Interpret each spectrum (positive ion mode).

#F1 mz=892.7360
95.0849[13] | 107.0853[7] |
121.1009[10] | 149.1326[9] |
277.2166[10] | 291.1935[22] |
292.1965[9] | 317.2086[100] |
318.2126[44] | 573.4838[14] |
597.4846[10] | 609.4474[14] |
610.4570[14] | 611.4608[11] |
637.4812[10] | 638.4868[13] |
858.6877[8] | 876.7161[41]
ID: Composition C57H98NO6+; not identified further. It comes off at 1563 s.

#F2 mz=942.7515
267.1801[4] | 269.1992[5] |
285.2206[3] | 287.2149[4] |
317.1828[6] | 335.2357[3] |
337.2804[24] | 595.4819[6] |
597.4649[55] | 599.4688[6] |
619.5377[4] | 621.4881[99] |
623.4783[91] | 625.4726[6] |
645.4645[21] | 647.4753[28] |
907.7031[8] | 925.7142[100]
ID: Tentative composition C61H100NO6+. A better scan would help confirm this. It comes off at 1559 s.

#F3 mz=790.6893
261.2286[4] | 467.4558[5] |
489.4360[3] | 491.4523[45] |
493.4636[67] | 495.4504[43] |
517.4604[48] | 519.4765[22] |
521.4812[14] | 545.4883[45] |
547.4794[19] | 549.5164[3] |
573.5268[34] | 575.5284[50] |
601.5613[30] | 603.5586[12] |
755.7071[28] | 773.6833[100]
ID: Tentative composition C49H92NO6+. A better scan would help confirm this. It comes off at 1563 s.

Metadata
Species: Homo sapiens
Method: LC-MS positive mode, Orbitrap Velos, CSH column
Extract: modified Folch chloroform/methanol
Material: plasma
Data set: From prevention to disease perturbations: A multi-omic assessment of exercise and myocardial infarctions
